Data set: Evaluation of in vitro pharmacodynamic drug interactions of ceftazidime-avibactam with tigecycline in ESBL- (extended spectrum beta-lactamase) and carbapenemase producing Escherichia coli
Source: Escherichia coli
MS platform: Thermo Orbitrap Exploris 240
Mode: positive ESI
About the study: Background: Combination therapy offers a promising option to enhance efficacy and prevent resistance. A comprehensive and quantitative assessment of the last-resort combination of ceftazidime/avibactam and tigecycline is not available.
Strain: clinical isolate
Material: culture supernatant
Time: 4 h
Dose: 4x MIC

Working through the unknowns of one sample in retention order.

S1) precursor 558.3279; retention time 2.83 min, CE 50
360.1917	14	C19H26N3O4+
263.1391	32	C14H19N2O3+
171.1490	4
168.9259	2
146.1810	2
126.0555	3
120.0815	2
118.1538	2
98.0600	4	C5H8NO+
76.9473	2
72.0807	11	C4H10N+
70.0650	100	C4H8N+
Result: Likely CC(C)C(N)C(=O)NC(C(=O)N1CCCC1C(=O)N1CCCC1C(=O)NC(Cc1ccccc1)C(=O)O)C(C)C or a close isomer (C29H43N5O6, [M+H]+). Class: Polypeptides.
Structure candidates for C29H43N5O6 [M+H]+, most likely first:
- CC(C)C(N)C(=O)NC(C(=O)N1CCCC1C(=O)N1CCCC1C(=O)NC(Cc1ccccc1)C(=O)O)C(C)C: 0.78
- other: 0.22

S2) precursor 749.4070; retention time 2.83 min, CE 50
286.7253	6
247.0618	5
207.8915	7
166.0865	12	C9H12NO2+
148.0606	10	C5H10NO4+
120.0811	12	C8H10N+
86.0963	100	C5H12N+
84.0447	11	C4H6NO+
Result: Ion formula probably C36H57N6O11+.

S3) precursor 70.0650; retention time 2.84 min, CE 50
70.0650	100	C4H8N+ precursor
68.0496	1
43.0541	1	C3H7+ (loss of HCN)
41.0384	1	C3H5+ (loss of CH3N)
Result: The ion is C4H8N+. Possibly formed in the source.

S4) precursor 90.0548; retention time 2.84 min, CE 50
90.0547	4	C3H8NO2+ precursor
73.7053	3
71.0005	2
68.1564	3
56.3477	3
47.3401	3
47.2646	3
44.0494	100	C2H6N+ (loss of CH2O2)
Result: C3H8NO2+; most likely C3H7NO2 as [M+H]+. No structure assigned. A better scan would help confirm this.
Structure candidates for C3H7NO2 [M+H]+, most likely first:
- Alanine, CC(N)C(=O)O: 0.31
- Sarcosine, CNCC(=O)O: 0.03
- other: 0.66

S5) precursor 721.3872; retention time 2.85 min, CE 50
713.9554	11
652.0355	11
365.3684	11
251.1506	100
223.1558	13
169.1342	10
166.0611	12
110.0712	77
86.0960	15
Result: By mass alone: 110.0712 C5H8N3+, 86.0960 C5H12N+. Possible markers: 110.0712 (histidine immonium).

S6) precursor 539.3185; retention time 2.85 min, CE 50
339.2012	3
329.1841	5
272.1608	6	C12H22N3O4+
254.1499	6	C12H20N3O3+
251.1043	3
226.1564	4
215.1384	4
197.1279	4
183.1501	10
169.1340	9	C9H17N2O+
159.1248	3
155.0809	21	C7H11N2O2+
127.0864	26	C6H11N2O+
104.8747	3
86.0966	6	C5H12N+
72.0808	6	C4H10N+
70.0650	100	C4H8N+
Result: Tentatively CCC(C)C(NC(=O)C1CCCN1C(=O)CN)C(=O)NCC(=O)N1CCCC1C(=O)NC(C(=O)O)C(C)C or a related isomer (C25H42N6O7, [M+H]+).
Structure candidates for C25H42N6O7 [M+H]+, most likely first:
- CCC(C)C(NC(=O)C1CCCN1C(=O)CN)C(=O)NCC(=O)N1CCCC1C(=O)NC(C(=O)O)C(C)C: 0.17
- CC(C)CC(NC(=O)C1CCCN1C(=O)CN)C(=O)NCC(=O)N1CCCC1C(=O)NC(C(=O)O)C(C)C (in silico): 0.05
- other: 0.78

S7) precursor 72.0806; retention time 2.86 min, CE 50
72.0807	89	C4H10N+ precursor
57.0572	16
55.0541	100	C4H7+ (loss of NH3)
53.0384	2
Result: The ion is C4H10N+. Possibly formed in the source.

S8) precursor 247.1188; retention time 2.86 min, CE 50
247.1187	62	C12H15N4O2+ precursor
219.1238	100	C11H15N4O+ (loss of CO)
202.0972	12	C11H12N3O+ (loss of CH3NO)
201.1010	23
191.1293	5	C10H15N4+ (loss of C2O2)
174.1026	28	C10H12N3+ (loss of C2H3NO2)
158.0597	38	C10H8NO+ (loss of C2H7N3O)
151.0868	11	C8H11N2O+ (loss of C4H4N2O)
139.0864	36	C7H11N2O+
137.0703	7	C7H9N2O+
136.0765	7	C8H10NO+
132.0445	6	C8H6NO+
130.0651	18	C9H8N+
120.0811	46	C8H10N+
110.0713	23	C5H8N3+
102.0550	4
87.1000	7
86.0964	13
84.0443	10	C4H6NO+
83.0605	9	C4H7N2+
82.0651	28	C5H8N+
82.0525	50
81.0446	8	C4H5N2+
72.0807	53	C4H10N+
70.0652	28	C4H8N+
68.0498	4	C4H6N+
56.0492	6	C3H6N+
55.0542	10	C4H7+
Result: Ion formula probably C12H15N4O2+. The spectrum may be mixed.
Structure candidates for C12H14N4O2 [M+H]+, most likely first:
- O=C1NC(Cc2cnc[nH]2)C(=O)N2C=CCCC12 (in silico): 0.08
- CC(C)C=c1[nH]c(=O)c(=Cc2c[nH]cn2)nc1O: 0.03
- other: 0.89

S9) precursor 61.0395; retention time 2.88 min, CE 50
61.0396	100	CH5N2O+ precursor
54.7565	1
52.3818	1
47.1055	1
44.0130	23	CH2NO+ (loss of NH3)
43.6970	1
42.0338	3
Result: Likely Urea, NC(N)=O (CH4N2O, [M+H]+). Class: Organic carbonic acids and derivatives.
Structure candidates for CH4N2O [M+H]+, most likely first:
- Urea, NC(N)=O: 0.79
- other: 0.21

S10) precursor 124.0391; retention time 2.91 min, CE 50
124.0391	100	C6H6NO2+ precursor
107.0677	1
96.0441	4	C5H6NO+ (loss of CO)
87.0412	1
80.0493	17	C5H6N+ (loss of CO2)
78.0335	9	C5H4N+ (loss of CH2O2)
53.0385	1	C4H5+ (loss of C2HNO2)
Result: Likely nicotinic acid, O=C(O)c1cccnc1 (C6H5NO2, [M+H]+). Class: Pyridines and derivatives.
Structure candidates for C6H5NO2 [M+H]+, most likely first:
- nicotinic acid, O=C(O)c1cccnc1: 0.87
- other: 0.13

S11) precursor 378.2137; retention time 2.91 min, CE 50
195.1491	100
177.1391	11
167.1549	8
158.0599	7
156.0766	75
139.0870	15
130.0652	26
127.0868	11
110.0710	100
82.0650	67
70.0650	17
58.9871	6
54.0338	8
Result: Candidate ion formulas, none certain: C18H28N5O4+, score 0.55. The first would be C18H27N5O4 as [M+H]+. Assuming C18H28N5O4+: assigned ions: 195.1491 C11H19N2O+, 177.1391 C11H17N2+, 167.1549 C10H19N2+, 158.0599 C10H8NO+, 156.0766 C6H10N3O2+, 139.0870 C7H11N2O+, 130.0652 C9H8N+, 127.0868 C6H11N2O+, 110.0710 C5H8N3+, 82.0650 C5H8N+, 70.0650 C4H8N+, 54.0338 C3H4N+.

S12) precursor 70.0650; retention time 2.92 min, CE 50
70.0650	100	C4H8N+ precursor
68.0495	1
43.0541	1	C3H7+ (loss of HCN)
41.0384	1	C3H5+ (loss of CH3N)
Result: The ion is C4H8N+. Possibly formed in the source.

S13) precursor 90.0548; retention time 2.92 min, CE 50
90.0550	5	C3H8NO2+ precursor
86.8130	3
79.0392	2
78.4939	3
68.2369	3
57.2184	3
44.0494	100	C2H6N+ (loss of CH2O2)
Result: C3H8NO2+; most likely C3H7NO2 as [M+H]+. No structure assigned. A better scan would help confirm this.
Structure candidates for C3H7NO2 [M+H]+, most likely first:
- Alanine, CC(N)C(=O)O: 0.31
- Sarcosine, CNCC(=O)O: 0.03
- beta-Alanine, NCCC(=O)O: 0.03
- other: 0.63

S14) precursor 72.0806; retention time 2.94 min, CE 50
72.0807	98	C4H10N+ precursor
57.0572	14
55.0541	100	C4H7+ (loss of NH3)
53.0385	2
44.0494	1
Result: The ion is C4H10N+.

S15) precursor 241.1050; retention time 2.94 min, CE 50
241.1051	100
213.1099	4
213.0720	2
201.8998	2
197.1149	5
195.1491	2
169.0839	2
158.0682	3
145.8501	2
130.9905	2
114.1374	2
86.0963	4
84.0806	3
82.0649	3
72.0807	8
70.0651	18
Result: Ion formula probably C15H14NO2+. What was isolated is the M+1 isotope of that ion.

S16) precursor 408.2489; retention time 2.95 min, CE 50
199.1805	12	C11H23N2O+
182.0811	2
165.0541	2
136.0755	6	C8H10NO+
123.0437	2
86.0963	100	C5H12N+
Result: Tentatively Leu-Ile-Tyr, CCC(C)C(NC(=O)C(N)CC(C)C)C(=O)NC(Cc1ccc(O)cc1)C(=O)O or a related isomer (C21H33N3O5, [M+H]+).
Structure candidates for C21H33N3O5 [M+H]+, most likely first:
- Leu-Leu-Tyr, CC(C)CC(N)C(=O)NC(CC(C)C)C(=O)NC(Cc1ccc(O)cc1)C(=O)O: 0.16
- Ile-Leu-Tyr, CCC(C)C(N)C(=O)NC(CC(C)C)C(=O)NC(Cc1ccc(O)cc1)C(=O)O: 0.09
- Leu-Ile-Tyr, CCC(C)C(NC(=O)C(N)CC(C)C)C(=O)NC(Cc1ccc(O)cc1)C(=O)O: 0.06
- Ile-Ile-Tyr, CCC(C)C(N)C(=O)NC(C(=O)NC(Cc1ccc(O)cc1)C(=O)O)C(C)CC: 0.04
- other: 0.65

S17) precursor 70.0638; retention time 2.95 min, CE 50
70.0650	100	C4H8N+ precursor
68.0496	1
43.0541	1	C3H7+ (loss of HCN)
41.0385	1	C3H5+ (loss of CH3N)
Result: Ion formula probably C4H8N+.

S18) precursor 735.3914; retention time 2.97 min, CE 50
381.2438	4
247.1280	5	C10H19N2O5+
148.0602	7	C5H10NO4+
120.0807	100	C8H10N+
103.0544	8	C8H7+
102.0549	4	C4H8NO2+
86.0963	12	C5H12N+
Result: Ion formula probably C35H55N6O11+.

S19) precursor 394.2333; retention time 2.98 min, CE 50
235.1438	18	C13H19N2O2+
231.1707	1
190.1221	2
185.1646	1
136.0755	100	C8H10NO+
132.1016	1
119.0490	10	C8H7O+
118.0652	1
91.0541	13	C7H7+
86.0963	5	C5H12N+
72.0806	40	C4H10N+
70.0649	1
55.0541	4
Result: Tentatively Tyr-Val-Leu, CC(C)CC(NC(=O)C(NC(=O)C(N)Cc1ccc(O)cc1)C(C)C)C(=O)O or a related isomer (C20H31N3O5, [M+H]+).
Structure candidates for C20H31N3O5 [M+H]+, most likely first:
- Tyr-Val-Leu, CC(C)CC(NC(=O)C(NC(=O)C(N)Cc1ccc(O)cc1)C(C)C)C(=O)O: 0.25
- Tyr-Val-Ile, CCC(C)C(NC(=O)C(NC(=O)C(N)Cc1ccc(O)cc1)C(C)C)C(=O)O: 0.07
- other: 0.68
